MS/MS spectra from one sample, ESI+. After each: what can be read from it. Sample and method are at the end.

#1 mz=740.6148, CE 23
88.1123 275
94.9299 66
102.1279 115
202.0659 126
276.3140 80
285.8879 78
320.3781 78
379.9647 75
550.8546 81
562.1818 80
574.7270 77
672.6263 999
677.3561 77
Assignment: Formula candidates: C42H82N3O7+, score 0.09. The spectrum may be mixed. It comes off at 9.3 min.

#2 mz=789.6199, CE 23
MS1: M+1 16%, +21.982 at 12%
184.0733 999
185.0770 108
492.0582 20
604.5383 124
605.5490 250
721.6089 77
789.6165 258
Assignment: Probably PC 36:1, C44H86NO8P, as [M+H]+. The selected precursor is its M+1 isotope peak. It comes off at 9.3 min.

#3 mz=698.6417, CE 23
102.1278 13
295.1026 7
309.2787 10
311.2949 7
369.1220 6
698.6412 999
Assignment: A weak lead: Cer 44:2;O2, C44H85NO3, [M+Na]+. Another ion of the same compound would help confirm this. The spectrum may be mixed. It comes off at 9.4 min.
Annotated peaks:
- 698.6412 C44H85NNaO3+ precursor
- 311.2949 C20H39O2+
- 309.2787 C20H37O2+
- 102.1278 C6H16N+

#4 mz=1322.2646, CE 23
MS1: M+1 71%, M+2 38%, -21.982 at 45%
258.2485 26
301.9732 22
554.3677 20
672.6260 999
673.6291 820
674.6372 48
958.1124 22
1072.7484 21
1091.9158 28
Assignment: Best ion formula, uncertain: C84H166N2NaO6+. Much of the strong signal is not assigned to this ion. It comes off at 9.3 min.

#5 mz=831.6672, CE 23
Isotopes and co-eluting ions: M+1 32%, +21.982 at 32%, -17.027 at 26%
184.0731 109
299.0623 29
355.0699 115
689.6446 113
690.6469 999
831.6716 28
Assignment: Ion formula C47H93NO8P+; adduct and structure open. The selected precursor is its M+1 isotope peak. It comes off at 9.2 min.

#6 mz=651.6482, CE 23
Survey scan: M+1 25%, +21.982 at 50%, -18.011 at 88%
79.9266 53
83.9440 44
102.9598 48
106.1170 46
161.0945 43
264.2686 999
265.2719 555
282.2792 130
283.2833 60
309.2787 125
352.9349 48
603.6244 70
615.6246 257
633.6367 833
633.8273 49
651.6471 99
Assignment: Ion formula C42H84NO3+; adduct and structure open. The selected precursor is its M+1 isotope peak. It comes off at 9.3 min.

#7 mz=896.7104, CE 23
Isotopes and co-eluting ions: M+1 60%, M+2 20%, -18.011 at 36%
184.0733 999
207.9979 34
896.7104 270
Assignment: C52H99NO8P+; most likely C52H98NO8P as [M+H]+. No structure assigned. It comes off at 9.2 min.
Annotated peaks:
- 896.7104 C52H99NO8P+ precursor
- 184.0733 C5H15NO4P+

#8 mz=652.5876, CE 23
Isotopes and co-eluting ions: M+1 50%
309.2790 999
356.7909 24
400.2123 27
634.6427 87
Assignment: C40H78NO5+; most likely C40H74O5 as [M+NH4]+. No structure assigned. It comes off at 9.3 min.
Annotated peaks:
- 309.2790 C20H37O2+
Ranked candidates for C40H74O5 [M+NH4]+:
- 0.28 CCCCCCCCC=CCCCCCCCC(=O)OCCOCCOC(=O)CCCCCCCC=CCCCCCCCC
- 0.72 something else

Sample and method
Organism: Homo sapiens
MS platform: Thermo Orbitrap Exploris 240
Study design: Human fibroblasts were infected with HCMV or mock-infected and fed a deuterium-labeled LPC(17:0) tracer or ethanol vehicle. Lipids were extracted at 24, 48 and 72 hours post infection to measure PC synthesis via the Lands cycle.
Sample metadata: strain: HFF-hTERT fibroblasts; material: cultured fibroblast cells; time: 72 hours post infection; treatment: mock infection
Study: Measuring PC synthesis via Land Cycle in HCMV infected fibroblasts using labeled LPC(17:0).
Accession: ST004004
